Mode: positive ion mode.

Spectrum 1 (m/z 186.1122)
(57.0700,100) <C4H9+>
(67.0541,21) <C5H7+>
(81.0696,74) <C6H9+>
(85.0281,53) <C4H5O2+>
(93.0696,16) <C7H9+ loss of C2H7NO3>
(102.0547,82) <C4H8NO2+ loss of C5H8O>
(102.0910,94) <C5H12NO+ loss of C4H4O2>
(121.1008,60)
(123.1164,24)
(167.1060,34)
What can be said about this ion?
Ion C9H16NO3+, likely [M+H]+ of C9H15NO3; structure open. RT 127 s.
Candidates for C9H15NO3 [M+H]+, with the chance of each: 7% CC(=O)CC(=O)NC(=O)CC(C)C (in silico); 6% 2-methyl-N-(3-oxobutanoyl)butanamide, CCC(C)C(=O)NC(=O)CC(C)=O; 4% N-(3-oxobutanoyl)pentanamide, CCCCC(=O)NC(=O)CC(C)=O; 83% none of these

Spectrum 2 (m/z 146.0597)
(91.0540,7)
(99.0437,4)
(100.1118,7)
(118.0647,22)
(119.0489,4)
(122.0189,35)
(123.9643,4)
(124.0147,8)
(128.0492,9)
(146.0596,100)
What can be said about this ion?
Ion formula C9H8NO+; adduct and structure open. RT 128 s.

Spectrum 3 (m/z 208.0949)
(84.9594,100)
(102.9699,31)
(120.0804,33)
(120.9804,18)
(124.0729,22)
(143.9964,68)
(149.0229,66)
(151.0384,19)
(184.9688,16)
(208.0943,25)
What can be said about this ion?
Small ions: 120.0804 C8H10N+. Often a marker: 120.0804 (phenylalanine immonium); isomers are possible. No confident formula. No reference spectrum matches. RT 129 s.

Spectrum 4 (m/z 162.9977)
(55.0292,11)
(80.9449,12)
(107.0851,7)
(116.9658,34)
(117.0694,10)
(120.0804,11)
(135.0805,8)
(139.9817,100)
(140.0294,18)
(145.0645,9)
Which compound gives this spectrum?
Likely inorganic or metal-containing ion. This scan alone may not settle the call. RT 130 s.

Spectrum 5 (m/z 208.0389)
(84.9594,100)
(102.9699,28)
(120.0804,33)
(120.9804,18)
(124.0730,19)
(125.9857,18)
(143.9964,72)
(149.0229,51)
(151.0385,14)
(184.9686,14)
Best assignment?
Likely inorganic or metal-containing ion. This scan alone may not settle the call. RT 130 s.

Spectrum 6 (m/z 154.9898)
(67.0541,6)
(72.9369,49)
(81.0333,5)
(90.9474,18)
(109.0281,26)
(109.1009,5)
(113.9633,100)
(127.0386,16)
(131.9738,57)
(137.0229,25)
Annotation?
Reads as iron adduct ion (FeC4H7N2O+). RT 131 s.

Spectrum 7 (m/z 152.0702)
(79.0540,8) <C6H7+ loss of C2H3NO2>
(83.0489,7) <C5H7O+ loss of C3H3NO>
(107.0853,8)
(110.0598,100) <C6H8NO+ loss of C2H2O>
(111.0438,8) <C6H7O2+ loss of C2H3N>
(111.9680,10)
(129.9785,6)
(135.0437,8) <C8H7O2+ loss of NH3>
(135.0801,7)
(152.0696,18) <C8H10NO2+ (precursor)>
Annotation?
[M+H]+ of C8H9NO2; best candidate, uncertain: Acetaminophen, CC(=O)Nc1ccc(O)cc1. RT 133 s.
Candidates for C8H9NO2 [M+H]+, with the chance of each: 51% Acetaminophen, CC(=O)Nc1ccc(O)cc1; 13% 3-Acetamidophenol, CC(=O)Nc1cccc(O)c1; 3% N-(6-oxocyclohexa-1,4-dien-1-yl)acetamide, CC(=O)NC1=CCC=CC1=O; 33% none of these

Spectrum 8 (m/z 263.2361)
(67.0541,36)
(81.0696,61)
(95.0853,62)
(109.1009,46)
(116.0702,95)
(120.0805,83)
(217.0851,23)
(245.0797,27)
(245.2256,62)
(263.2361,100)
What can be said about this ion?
Neutral losses: H2O to 245.2256. Small ions: 109.1009 C8H13+, 95.0853 C7H11+, 81.0696 C6H9+, 67.0541 C5H7+. No confident formula. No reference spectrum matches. RT 135 s.

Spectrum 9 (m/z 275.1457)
(151.0722,20)
(163.0721,100) <C6H7N6+>
(165.0878,13) <C6H9N6+>
(177.0878,12) <C7H9N6+ loss of C2H10O4>
(181.0826,17) <C6H9N6O+ loss of C3H10O3>
(195.0983,21) <C7H11N6O+ loss of C2H8O3>
(207.0983,7) <C8H11N6O+ loss of CH8O3>
(225.1088,29) <C8H13N6O2+ loss of CH6O2>
(239.1243,15) <C9H15N6O2+ loss of 2 H2O>
(257.0800,21)
Best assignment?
Best ion formula, uncertain: C9H19N6O4+. RT 135 s.
Candidates for C9H18N6O4 [M+H]+, with the chance of each: 9% COCN(CO)c1nc(N)nc(N(CO)COC)n1 (in silico); 7% COCN(COC)c1nc(N)nc(N(CO)CO)n1; 4% COCNc1nc(NCOC)nc(N(CO)CO)n1; 80% none of these

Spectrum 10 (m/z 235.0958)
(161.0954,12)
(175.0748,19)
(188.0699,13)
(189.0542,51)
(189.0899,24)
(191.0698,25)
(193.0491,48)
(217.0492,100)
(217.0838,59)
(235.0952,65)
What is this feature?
Ion C13H15O4+, likely [M+H]+ of C13H14O4; structure open. RT 137 s.

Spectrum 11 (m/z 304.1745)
(113.0594,100) <C6H9O2+>
(243.0641,5)
(287.0543,15)
Best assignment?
[M+NH4]+ of C14H22O6; best candidate, uncertain: C=C(C)C(=O)OCCOCCOCCOC(=O)C(=C)C. Class: Carboxylic acids and derivatives. RT 139 s.
Candidates for C14H22O6 [M+NH4]+, with the chance of each: 64% C=C(C)C(=O)OCCOCCOCCOC(=O)C(=C)C; 36% none of these

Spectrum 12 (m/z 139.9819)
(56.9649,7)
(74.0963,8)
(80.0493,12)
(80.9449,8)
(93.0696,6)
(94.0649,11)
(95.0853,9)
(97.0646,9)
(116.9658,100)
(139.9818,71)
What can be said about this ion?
No confident formula. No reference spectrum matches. RT 140 s.

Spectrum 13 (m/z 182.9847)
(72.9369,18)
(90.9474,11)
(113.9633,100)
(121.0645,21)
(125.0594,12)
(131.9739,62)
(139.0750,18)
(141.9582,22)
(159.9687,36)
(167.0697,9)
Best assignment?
Likely inorganic or metal-containing ion. RT 141 s.

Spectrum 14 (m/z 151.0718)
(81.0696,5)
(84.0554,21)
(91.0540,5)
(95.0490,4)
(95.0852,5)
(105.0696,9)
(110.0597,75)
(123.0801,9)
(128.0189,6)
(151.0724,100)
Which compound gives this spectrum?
Small ions: 110.0597 C6H8NO+, 95.0852 C7H11+, 84.0554 C3H6N3+, 81.0696 C6H9+. No confident formula. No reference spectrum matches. RT 141 s.

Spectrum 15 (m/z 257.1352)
(151.0723,87)
(163.0722,65) <C6H7N6+ loss of C3H10O3>
(165.0879,100) <C6H9N6+ loss of C3H8O3>
(177.0878,5) <C7H9N6+ loss of C2H8O3>
(195.0984,36) <C7H11N6O+ loss of C2H6O2>
(225.1086,4) <C8H13N6O2+ loss of CH4O>
Annotation?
Best ion formula, uncertain: C9H17N6O3+. RT 142 s.
Candidates for C9H16N6O3 [M+H]+, with the chance of each: 11% COCNc1nc(NCC=O)nc(NCOC)n1; 5% N-[4,6-bis(methoxymethylamino)-1,3,5-triazin-2-yl]acetamide, COCNc1nc(NCOC)nc(NC(C)=O)n1; 84% none of these

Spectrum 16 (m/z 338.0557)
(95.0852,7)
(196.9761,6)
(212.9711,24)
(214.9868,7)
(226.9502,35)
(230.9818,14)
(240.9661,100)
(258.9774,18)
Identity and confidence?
Likely inorganic or metal-containing ion. RT 144 s.

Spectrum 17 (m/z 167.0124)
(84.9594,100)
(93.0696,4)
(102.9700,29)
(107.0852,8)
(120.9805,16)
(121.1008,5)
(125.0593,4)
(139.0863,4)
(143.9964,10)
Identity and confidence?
Likely inorganic or metal-containing ion. RT 144 s.

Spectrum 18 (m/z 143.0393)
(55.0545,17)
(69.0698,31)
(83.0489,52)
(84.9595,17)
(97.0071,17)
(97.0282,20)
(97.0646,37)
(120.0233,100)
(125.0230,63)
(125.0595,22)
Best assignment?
Small ions: 97.0646 C6H9O+, 83.0489 C5H7O+, 69.0698 C5H9+. No confident formula. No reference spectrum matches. RT 146 s.

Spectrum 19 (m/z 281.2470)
(69.0698,44) <C5H9+>
(81.0697,31) <C6H9+>
(83.0853,37) <C6H11+>
(95.0853,37) <C7H11+>
(97.1010,38) <C7H13+>
(109.1009,25) <C8H13+>
(245.2257,27) <C18H29+ loss of 2 H2O>
(249.1064,24)
(258.0910,100)
(263.2365,22) <C18H31O+ loss of H2O>
Best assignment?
Ion formula C18H33O2+; adduct and structure open. Class: Fatty Acyls. RT 147 s.

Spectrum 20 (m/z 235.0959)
(161.0956,19) <C11H13O+ loss of C2H2O3>
(175.0748,36) <C11H11O2+ loss of C2H4O2>
(189.0543,48) <C11H9O3+ loss of C2H6O>
(189.0902,43) <C12H13O2+ loss of CH2O2>
(191.0697,44) <C11H11O3+ loss of C2H4O>
(193.0490,62) <C10H9O4+ loss of C3H6>
(216.1013,33)
(217.0494,80)
(217.0849,100) <C13H13O3+ loss of H2O>
(235.0955,97) <C13H15O4+ (precursor)>
What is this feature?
Ion C13H15O4+, likely [M+H]+ of C13H14O4; structure open. RT 148 s.

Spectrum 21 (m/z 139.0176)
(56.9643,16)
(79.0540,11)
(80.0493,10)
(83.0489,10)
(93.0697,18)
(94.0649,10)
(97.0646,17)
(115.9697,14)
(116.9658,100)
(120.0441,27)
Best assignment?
No confident formula. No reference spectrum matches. RT 148 s.

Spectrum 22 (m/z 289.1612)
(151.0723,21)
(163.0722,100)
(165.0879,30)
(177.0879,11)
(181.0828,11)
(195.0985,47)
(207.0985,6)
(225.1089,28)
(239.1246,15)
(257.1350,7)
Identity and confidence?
Best ion formula, uncertain: C10H21N6O4+. RT 152 s.

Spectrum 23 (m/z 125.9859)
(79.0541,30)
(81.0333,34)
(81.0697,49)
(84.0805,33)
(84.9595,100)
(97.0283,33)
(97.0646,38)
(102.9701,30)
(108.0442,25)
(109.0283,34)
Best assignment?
No confident formula. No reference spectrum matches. RT 153 s.

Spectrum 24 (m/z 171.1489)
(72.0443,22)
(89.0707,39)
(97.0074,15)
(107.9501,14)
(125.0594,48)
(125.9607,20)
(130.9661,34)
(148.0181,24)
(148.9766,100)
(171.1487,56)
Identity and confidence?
Best ion formula, uncertain: C9H19N2O+. Some main peaks are unassigned, so the spectrum may be mixed. RT 154 s.

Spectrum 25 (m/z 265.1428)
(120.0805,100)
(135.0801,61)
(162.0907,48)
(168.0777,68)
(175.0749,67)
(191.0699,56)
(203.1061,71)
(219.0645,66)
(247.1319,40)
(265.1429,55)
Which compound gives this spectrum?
Neutral losses: H2O to 247.1319. Small ions: 135.0801 C9H11O+, 120.0805 C8H10N+. Often a marker: 120.0805 (phenylalanine immonium); isomers are possible. No confident formula. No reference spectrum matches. RT 156 s.

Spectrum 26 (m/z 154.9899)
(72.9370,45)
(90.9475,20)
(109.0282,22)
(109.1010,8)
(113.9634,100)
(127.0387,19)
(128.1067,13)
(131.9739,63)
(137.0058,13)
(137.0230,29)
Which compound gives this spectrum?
Reads as iron adduct ion (FeC4H7N2O+). RT 156 s.

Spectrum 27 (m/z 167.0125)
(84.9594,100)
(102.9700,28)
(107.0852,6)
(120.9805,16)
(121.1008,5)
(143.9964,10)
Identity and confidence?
Likely inorganic or metal-containing ion. RT 156 s.

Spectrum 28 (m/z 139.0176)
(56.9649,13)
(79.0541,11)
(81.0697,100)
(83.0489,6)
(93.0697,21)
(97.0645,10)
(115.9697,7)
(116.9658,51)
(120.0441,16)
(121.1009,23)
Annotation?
No confident formula. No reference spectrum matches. RT 159 s.

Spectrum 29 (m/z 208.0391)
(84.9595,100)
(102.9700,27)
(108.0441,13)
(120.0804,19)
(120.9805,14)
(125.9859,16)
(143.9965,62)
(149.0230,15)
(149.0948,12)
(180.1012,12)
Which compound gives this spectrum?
Reads as calcium adduct ion (CaC7H10N3O2+). This scan alone may not settle the call. RT 160 s.

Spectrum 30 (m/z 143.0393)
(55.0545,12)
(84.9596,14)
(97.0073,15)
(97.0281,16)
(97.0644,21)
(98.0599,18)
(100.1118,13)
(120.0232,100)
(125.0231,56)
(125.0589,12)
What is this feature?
Small ions: 98.0599 C5H8NO+, 97.0644 C6H9O+. No confident formula. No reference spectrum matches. RT 160 s.

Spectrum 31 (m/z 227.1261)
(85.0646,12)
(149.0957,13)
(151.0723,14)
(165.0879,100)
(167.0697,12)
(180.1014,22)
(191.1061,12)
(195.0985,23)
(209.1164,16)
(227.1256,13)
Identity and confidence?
Ion formula C12H19O4+; adduct and structure open. This scan alone may not settle the call. Some main peaks are unassigned, so the spectrum may be mixed. RT 162 s.

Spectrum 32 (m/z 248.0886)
(55.0180,3) <C3H3O+>
(57.0700,2) <C4H9+>
(106.0860,24) <C4H12NO2+>
(141.0180,6) <C6H5O4+>
(151.0386,5) <C8H7O3+ loss of C3H8NNaO>
(191.0698,7) <C11H11O3+ loss of H4NNaO>
(205.0496,3)
(219.0643,5)
(230.0784,4) <C11H13NNaO3+ loss of H2O>
(248.0886,100) <C11H15NNaO4+ (precursor)>
Best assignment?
Ion C11H15NNaO4+, likely [M+Na]+ of C11H15NO4; structure open. RT 163 s.

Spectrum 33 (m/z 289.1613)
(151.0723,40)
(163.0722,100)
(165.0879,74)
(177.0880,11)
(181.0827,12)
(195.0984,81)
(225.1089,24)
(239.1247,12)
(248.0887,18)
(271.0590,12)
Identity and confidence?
Best ion formula, uncertain: C10H21N6O4+. RT 163 s.

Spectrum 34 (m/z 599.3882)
(84.0806,36) <C5H10N+>
(102.0910,11) <C5H12NO+>
(123.1161,26) <C9H15+>
(159.0645,14) <C7H11O4+>
(166.1583,11) <C11H20N+>
(184.1691,62) <C11H22NO+>
(202.1073,11) <C9H16NO4+>
(216.1227,80) <C10H18NO4+>
(298.2001,32) <C16H28NO4+>
(599.3883,100) <C31H55N2O9+ (precursor)>
Which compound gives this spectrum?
Best ion formula, uncertain: C31H55N2O9+. RT 164 s.

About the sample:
Organism: Alternaria
MS platform: Q Exactive
Study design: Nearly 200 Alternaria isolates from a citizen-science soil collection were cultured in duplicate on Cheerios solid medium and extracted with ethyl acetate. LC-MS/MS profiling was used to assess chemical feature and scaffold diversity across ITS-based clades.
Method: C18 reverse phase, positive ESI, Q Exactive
Time: 3 weeks
Extract: ethyl acetate
Material: fungal culture extract
Study: Chemical and Genetic Fungal Diversity
Tags: LCMS, ALTERNARIA
Repository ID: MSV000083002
